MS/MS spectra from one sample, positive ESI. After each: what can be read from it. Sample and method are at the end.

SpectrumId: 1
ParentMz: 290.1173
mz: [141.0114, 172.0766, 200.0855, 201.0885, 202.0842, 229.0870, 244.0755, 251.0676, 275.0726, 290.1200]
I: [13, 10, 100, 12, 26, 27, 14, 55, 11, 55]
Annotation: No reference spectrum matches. Formula: undetermined. Precursor loses C2H6O to 244.0755. RT 43 s.

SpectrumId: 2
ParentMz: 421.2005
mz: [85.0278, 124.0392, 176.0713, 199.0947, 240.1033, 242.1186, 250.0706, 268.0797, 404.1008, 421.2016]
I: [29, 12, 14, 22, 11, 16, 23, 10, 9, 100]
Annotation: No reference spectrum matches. Formula: undetermined. Fragments with one fitting formula: 124.0392 C6H6NO2+, 85.0278 C4H5O2+. RT 113 s.

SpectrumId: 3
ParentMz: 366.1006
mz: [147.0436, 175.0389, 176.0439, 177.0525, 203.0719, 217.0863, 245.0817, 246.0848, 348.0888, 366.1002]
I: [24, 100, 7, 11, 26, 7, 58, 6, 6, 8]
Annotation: Ion formula probably C17H20NO6S+. This scan alone may not settle the call. RT 114 s.
Annotated peaks: m/z 366.1002 precursor; m/z 348.0888 C17H18NO5S+; m/z 175.0389 C10H7O3+; m/z 147.0436 C9H7O2+

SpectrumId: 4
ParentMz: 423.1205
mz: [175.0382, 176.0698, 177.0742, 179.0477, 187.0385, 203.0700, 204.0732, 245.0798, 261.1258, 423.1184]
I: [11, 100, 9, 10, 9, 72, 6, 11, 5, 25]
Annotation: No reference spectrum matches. Formula candidates: C19H23N2O7S+ 0.63. Top candidate: [M+H]+ of C19H22N2O7S. If C19H23N2O7S+: peaks explained: 203.0700 C12H11O3+, 187.0385 C11H7O3+, 176.0698 C10H10NO2+, 175.0382 C10H7O3+. RT 137 s.

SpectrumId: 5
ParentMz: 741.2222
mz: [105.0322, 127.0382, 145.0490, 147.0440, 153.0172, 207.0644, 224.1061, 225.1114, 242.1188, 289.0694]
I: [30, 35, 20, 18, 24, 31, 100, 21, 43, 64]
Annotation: The ion is C33H41O19+. RT 171 s.
Annotated peaks: m/z 289.0694 C15H13O6+; m/z 207.0644 C11H11O4+; m/z 153.0172 C7H5O4+; m/z 147.0440 C9H7O2+; m/z 145.0490 C6H9O4+; m/z 127.0382 C6H7O3+; m/z 105.0322 C7H5O+

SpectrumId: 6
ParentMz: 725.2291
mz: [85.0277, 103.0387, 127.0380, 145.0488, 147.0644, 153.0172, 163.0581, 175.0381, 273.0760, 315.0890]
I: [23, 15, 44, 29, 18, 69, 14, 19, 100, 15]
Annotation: The ion is C33H41O18+. Class: Flavonoids. RT 188 s.
Annotated peaks: m/z 315.0890 C10H19O11+; m/z 175.0381 C10H7O3+; m/z 153.0172 C7H5O4+; m/z 147.0644 C6H11O4+; m/z 145.0488 C6H9O4+; m/z 127.0380 C6H7O3+; m/z 103.0387 C4H7O3+; m/z 85.0277 C4H5O2+

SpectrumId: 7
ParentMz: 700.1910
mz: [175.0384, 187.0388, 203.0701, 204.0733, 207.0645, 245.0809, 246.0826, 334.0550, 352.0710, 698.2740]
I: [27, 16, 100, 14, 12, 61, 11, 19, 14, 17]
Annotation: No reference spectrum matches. Formula: undetermined. RT 200 s.

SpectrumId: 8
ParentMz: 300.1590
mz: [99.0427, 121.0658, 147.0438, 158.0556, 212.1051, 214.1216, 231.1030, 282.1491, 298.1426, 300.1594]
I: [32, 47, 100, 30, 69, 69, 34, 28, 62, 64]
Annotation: The ion is C18H22NO3+. RT 208 s.

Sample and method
Organism or sample type: Citrus sinensis
MS platform: maXis 4G
Preparation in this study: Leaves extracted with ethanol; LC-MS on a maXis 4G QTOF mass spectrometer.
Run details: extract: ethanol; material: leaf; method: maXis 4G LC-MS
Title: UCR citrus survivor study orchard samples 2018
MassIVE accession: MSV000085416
